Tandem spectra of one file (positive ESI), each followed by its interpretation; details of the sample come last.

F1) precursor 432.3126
msms = [(123.0449, 70, "C7H7O2+"), (150.0912, 100, "C9H12NO+"), (177.0905, 67, "C11H13O2+"), (179.0711, 21, "C10H11O3+"), (207.1037, 26, "C12H15O3+"), (253.1448, 14, "C14H21O4+"), (311.2946, 97, "C20H39O2+"), (312.3018, 26), (429.3194, 52), (430.3462, 24)]
ID: Best ion formula, uncertain: C26H42NO4+. It comes off at 6.2 min.

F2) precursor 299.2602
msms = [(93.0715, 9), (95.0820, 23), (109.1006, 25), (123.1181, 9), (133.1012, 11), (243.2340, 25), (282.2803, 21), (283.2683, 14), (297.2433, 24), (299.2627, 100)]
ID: Formula candidates: C18H35O3+, score 0.38. Small ions: 123.1181 C9H15+, 93.0715 C7H9+. It comes off at 6.2 min.

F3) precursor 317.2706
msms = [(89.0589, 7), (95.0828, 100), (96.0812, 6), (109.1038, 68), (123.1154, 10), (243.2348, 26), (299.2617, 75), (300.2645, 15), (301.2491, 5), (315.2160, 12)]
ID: The ion is C18H37O4+. Some main peaks are unassigned, so the spectrum may be mixed. It comes off at 6.2 min.

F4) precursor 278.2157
msms = [(95.0809, 5), (107.0787, 3), (109.1042, 3), (121.0996, 5, "C9H13+"), (134.0581, 5), (150.0534, 8, "C8H8NO2+"), (151.0643, 100), (152.0668, 8), (166.0862, 46, "C9H12NO2+"), (278.2150, 49, "C17H28NO2+ (precursor)")]
ID: Tentatively 2-Ethylhexyl 4-(dimethylamino)benzoate, CCCCC(CC)COC(=O)c1ccc(N(C)C)cc1 (C17H27NO2, [M+H]+). Class: Benzene and substituted derivatives. It comes off at 6.8 min.
Structure candidates for C17H27NO2 [M+H]+, most likely first: 67% 2-Ethylhexyl 4-(dimethylamino)benzoate, CCCCC(CC)COC(=O)c1ccc(N(C)C)cc1 | 8% octyl 4-(dimethylamino)benzoate, CCCCCCCCOC(=O)c1ccc(N(C)C)cc1 | 25% not listed

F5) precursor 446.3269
msms = [(121.0661, 5, "C8H9O+"), (137.0602, 99, "C8H9O2+"), (138.0631, 6), (147.0818, 5, "C10H11O+"), (149.0953, 5, "C10H13O+"), (164.1088, 100, "C10H14NO+"), (165.1100, 9), (193.0878, 38, "C11H13O3+"), (194.0894, 4), (210.1131, 13, "C11H16NO3+")]
ID: Best ion formula, uncertain: C27H44NO4+. It comes off at 6.8 min.

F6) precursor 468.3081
msms = [(164.1078, 6, "C10H14NO+"), (186.0878, 6, "C10H13NNaO+"), (232.0963, 26), (233.0963, 4), (258.2235, 2, "C18H28N+"), (276.2332, 6), (277.2180, 4, "C18H29O2+"), (465.3201, 1), (466.3459, 1), (468.3077, 100, "C27H43NNaO4+ (precursor)")]
ID: Best ion formula, uncertain: C27H43NNaO4+. Another ion of the same compound would help confirm this. It comes off at 6.8 min.

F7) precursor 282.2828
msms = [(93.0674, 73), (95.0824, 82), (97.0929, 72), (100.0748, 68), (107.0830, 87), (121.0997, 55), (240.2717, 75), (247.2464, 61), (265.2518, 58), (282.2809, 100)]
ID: The ion is C18H36NO+. It comes off at 6.9 min.

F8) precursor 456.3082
msms = [(164.1075, 15, "C10H14NO+"), (232.0977, 26, "C13H14NO3+"), (233.0964, 4), (264.2313, 3), (273.0383, 5), (347.2845, 4), (423.3272, 4), (453.2742, 4), (454.3122, 4), (456.3082, 100, "C26H43NNaO4+ (precursor)")]
ID: Ion C26H43NNaO4+, likely [M+Na]+ of C26H43NO4; structure open. Class: Carboxylic acids and derivatives. Another ion of the same compound would help confirm this. It comes off at 7.0 min.

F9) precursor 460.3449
msms = [(121.0657, 8, "C8H9O+"), (137.0599, 100, "C8H9O2+"), (138.0635, 7), (147.0810, 5, "C10H11O+"), (149.0950, 5, "C10H13O+"), (164.1086, 100, "C10H14NO+"), (165.1106, 10), (193.0881, 42), (194.0893, 5), (210.1129, 19, "C11H16NO3+")]
ID: Best ion formula, uncertain: C28H46NO4+. It comes off at 7.1 min.

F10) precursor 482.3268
msms = [(148.0802, 2), (164.1116, 4), (177.0996, 4), (186.0913, 6), (225.1331, 5), (232.0955, 24), (233.1031, 5), (290.2495, 4, "C19H32NO+"), (291.2357, 3), (482.3267, 100, "C28H45NNaO4+ (precursor)")]
ID: Best ion formula, uncertain: C28H45NNaO4+. Another ion of the same compound would help confirm this. It comes off at 7.1 min.

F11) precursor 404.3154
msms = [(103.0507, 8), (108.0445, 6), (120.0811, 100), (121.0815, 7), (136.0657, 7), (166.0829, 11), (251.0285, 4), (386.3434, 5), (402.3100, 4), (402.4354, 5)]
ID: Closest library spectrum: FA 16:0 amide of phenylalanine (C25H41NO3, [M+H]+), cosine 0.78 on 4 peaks; too weak to name it. It comes off at 7.2 min.

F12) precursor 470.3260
msms = [(164.1086, 5, "C10H14NO+"), (165.1095, 1), (186.0890, 8, "C10H13NNaO+"), (187.0865, 1), (232.0959, 24), (233.0963, 3), (260.2343, 1, "C16H31NNa+"), (278.2440, 4, "C16H33NNaO+"), (279.2379, 3), (470.3256, 100, "C27H45NNaO4+ (precursor)")]
ID: [M+Na]+ of C27H45NO4; a weak lead is N-palmitoyl-alpha,O-dimethyl-tyrosine, CCCCCCCCCCCCCCCC(=O)NC(C)(Cc1ccc(OC)cc1)C(=O)O or something close to it. Class: Carboxylic acids and derivatives. Another ion of the same compound would help confirm this. It comes off at 7.2 min.

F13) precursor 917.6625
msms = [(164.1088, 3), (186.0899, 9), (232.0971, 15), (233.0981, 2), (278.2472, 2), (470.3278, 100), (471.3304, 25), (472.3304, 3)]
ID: [2M+Na]+ of C27H45NO4; a weak lead is N-palmitoyl-alpha,O-dimethyl-tyrosine, CCCCCCCCCCCCCCCC(=O)NC(C)(Cc1ccc(OC)cc1)C(=O)O or something close to it. Class: Carboxylic acids and derivatives. Another ion of the same compound would help confirm this. It comes off at 7.3 min.

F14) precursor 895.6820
msms = [(137.0597, 70, "C8H9O2+"), (138.0636, 5), (147.0806, 4), (149.0952, 6, "C10H13O+"), (164.1089, 100, "C10H14NO+"), (165.1096, 12), (193.0875, 83, "C11H13O3+"), (194.0894, 10), (210.1141, 68, "C11H16NO3+"), (211.1166, 9)]
ID: [2M+H]+ of C27H45NO4; a weak lead is N-palmitoyl-alpha,O-dimethyl-tyrosine, CCCCCCCCCCCCCCCC(=O)NC(C)(Cc1ccc(OC)cc1)C(=O)O or something close to it. Class: Carboxylic acids and derivatives. Another ion of the same compound would help confirm this. It comes off at 7.3 min.

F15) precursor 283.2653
msms = [(91.0509, 38), (93.0662, 84), (94.0801, 39), (95.0844, 37, "C7H11+"), (97.1009, 68, "C7H13+"), (107.0856, 100, "C8H11+"), (109.1031, 67, "C8H13+"), (121.1025, 88, "C9H13+"), (125.0963, 37, "C8H13O+"), (135.1207, 43)]
ID: Ion C18H35O2+, likely [M+H]+ of C18H34O2; structure open. It comes off at 7.4 min.

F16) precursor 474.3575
msms = [(121.0681, 5), (137.0589, 85, "C8H9O2+"), (147.0816, 8, "C10H11O+"), (149.0962, 8, "C10H13O+"), (164.1070, 100, "C10H14NO+"), (165.1103, 12), (193.0870, 47, "C11H13O3+"), (194.0884, 6), (210.1125, 25, "C11H16NO3+"), (211.1136, 6)]
ID: Best ion formula, uncertain: C29H48NO4+. It comes off at 7.4 min.

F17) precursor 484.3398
msms = [(186.0930, 7, "C12H12NO+"), (232.0930, 17, "C11H15NNaO3+"), (233.1057, 5), (285.0545, 2), (292.2608, 7), (293.2560, 4), (481.3446, 3), (482.3319, 7), (482.5098, 2), (484.3384, 100)]
ID: Ion C28H47NNaO4+, likely [M+Na]+ of C28H47NO4; structure open. Class: Carboxylic acids and derivatives. Another ion of the same compound would help confirm this. It comes off at 7.6 min.

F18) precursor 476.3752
msms = [(119.0827, 13), (137.0584, 100, "C8H9O2+"), (147.0810, 18, "C10H11O+"), (164.1090, 50, "C10H14NO+"), (177.0890, 21), (193.0875, 43, "C11H13O3+"), (210.1146, 28, "C11H16NO3+"), (263.0739, 21), (474.3633, 12), (476.3755, 18, "C29H50NO4+ (precursor)")]
ID: Best ion formula, uncertain: C29H50NO4+. It comes off at 7.8 min.

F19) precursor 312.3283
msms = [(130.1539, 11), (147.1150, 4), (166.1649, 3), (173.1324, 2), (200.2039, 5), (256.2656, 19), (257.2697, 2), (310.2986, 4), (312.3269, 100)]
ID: Best ion formula, uncertain: C20H42NO+. It comes off at 7.8 min.

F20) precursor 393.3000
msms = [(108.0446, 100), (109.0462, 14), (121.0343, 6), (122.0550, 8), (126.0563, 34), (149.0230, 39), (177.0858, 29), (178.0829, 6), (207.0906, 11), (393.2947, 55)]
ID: Best ion formula, uncertain: C22H42NaO4+. This scan alone may not settle the call. Some main peaks are unassigned, so the spectrum may be mixed. It comes off at 8.1 min.

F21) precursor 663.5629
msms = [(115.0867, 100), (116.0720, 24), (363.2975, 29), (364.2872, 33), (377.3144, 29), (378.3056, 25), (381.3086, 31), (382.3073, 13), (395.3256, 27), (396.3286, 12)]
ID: Small ions: 116.0720 C5H10NO2+, 115.0867 C5H11N2O+. It comes off at 8.5 min.

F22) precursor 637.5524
msms = [(115.0864, 100, "C5H11N2O+"), (116.0708, 55, "C5H10NO2+"), (337.2886, 60), (338.2739, 52), (351.3023, 49, "C21H39N2O2+"), (352.2912, 29), (355.2987, 53, "C20H39N2O3+"), (369.3072, 44, "C21H41N2O3+"), (383.3286, 19, "C22H43N2O3+"), (637.5452, 22, "C38H73N2O5+ (precursor)")]
ID: Best ion formula, uncertain: C38H73N2O5+. It comes off at 8.5 min.
Structure candidates for C38H72N2O5 [M+H]+, most likely first: 22% CCCCCCCCC=CCCCCCCCC(=O)OC(CCCCCCC)CCCCCCC(=O)NC(CCCN)C(=O)O | 18% CCCCCCCC=CCCCCCCCC(=O)OC(CCCCCCCC)CCCCCCC(=O)NC(CCCN)C(=O)O | 7% CCCCCCC=CCCCCCCCC(=O)OC(CCCCCCCC)CCCCCCCC(=O)NC(CCCN)C(=O)O | 6% CCCCCC=CCCCCCCCC(=O)OC(CCCCCCCCC)CCCCCCCC(=O)NC(CCCN)C(=O)O | 47% not listed

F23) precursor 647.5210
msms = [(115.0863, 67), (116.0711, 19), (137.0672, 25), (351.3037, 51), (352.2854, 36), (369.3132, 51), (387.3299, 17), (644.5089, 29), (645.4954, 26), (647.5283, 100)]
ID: Small ions: 116.0711 C5H10NO2+, 115.0863 C5H11N2O+. It comes off at 8.8 min.

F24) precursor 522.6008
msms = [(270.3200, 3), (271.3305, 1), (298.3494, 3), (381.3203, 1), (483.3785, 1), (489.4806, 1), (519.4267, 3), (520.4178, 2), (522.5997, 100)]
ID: Best ion formula, uncertain: C36H76N+. It comes off at 9.0 min.

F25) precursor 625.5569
msms = [(115.0878, 100, "C5H11N2O+"), (116.0717, 40, "C5H10NO2+"), (237.2272, 14), (333.2964, 22, "C19H41O4+"), (351.3024, 67, "C21H39N2O2+"), (352.2929, 58), (369.3155, 59, "C21H41N2O3+"), (370.3140, 18), (371.3263, 23, "C21H43N2O3+"), (387.3258, 15, "C21H43N2O4+")]
ID: [M+H]+ of C37H72N2O5; a weak lead is CCCCCCCCCCCCCCCC(=O)OC(CCCCCCCCCCCCC)CC(=O)NC(CCCN)C(=O)O or something close to it. Class: Carboxylic acids and derivatives. It comes off at 9.1 min.
Structure candidates for C37H72N2O5 [M+H]+, most likely first: 26% CCCCCCCCCCCCCCCC(=O)OC(CCCCCCCCCCCCC)CC(=O)NC(CCCN)C(=O)O | 6% CCCCCCCCCCCCCCCC(=O)OC(CCCCCCCC)CCCCCCC(=O)NC(CCCN)C(=O)O | 68% not listed

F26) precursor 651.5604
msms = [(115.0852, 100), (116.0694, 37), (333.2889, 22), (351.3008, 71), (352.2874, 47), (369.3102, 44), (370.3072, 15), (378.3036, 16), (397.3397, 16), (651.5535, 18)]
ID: Small ions: 116.0694 C5H10NO2+, 115.0852 C5H11N2O+. It comes off at 9.1 min.

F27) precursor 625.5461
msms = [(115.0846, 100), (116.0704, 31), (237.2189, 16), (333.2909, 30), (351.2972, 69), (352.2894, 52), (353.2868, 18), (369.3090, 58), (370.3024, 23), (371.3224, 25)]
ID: Ion C37H73N2O5+, likely [M+H]+ of C37H72N2O5; structure open. It comes off at 9.1 min.

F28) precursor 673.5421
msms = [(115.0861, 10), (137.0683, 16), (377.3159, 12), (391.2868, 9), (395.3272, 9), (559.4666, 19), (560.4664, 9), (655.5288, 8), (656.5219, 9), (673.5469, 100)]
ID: Neutral losses: H2O to 655.5288. Small ions: 115.0861 C5H11N2O+. It comes off at 9.5 min.

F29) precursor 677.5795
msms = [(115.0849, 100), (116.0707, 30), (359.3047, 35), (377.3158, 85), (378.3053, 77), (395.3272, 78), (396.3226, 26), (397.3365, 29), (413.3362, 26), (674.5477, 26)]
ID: Small ions: 116.0707 C5H10NO2+, 115.0849 C5H11N2O+. It comes off at 9.5 min.

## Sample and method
Species named by the depositors: Actinomyces
MS platform: micrOTOF-Q II
Study design: Marine actinomycete strains were grown alone and in co-culture, with lomovitacin-C and lymphostin standards and media controls, to study antibiotic production by microbial interactions. Runs were acquired on a micrOTOF-Q II.
Study: Marine Actinos including LomC and Lym standards
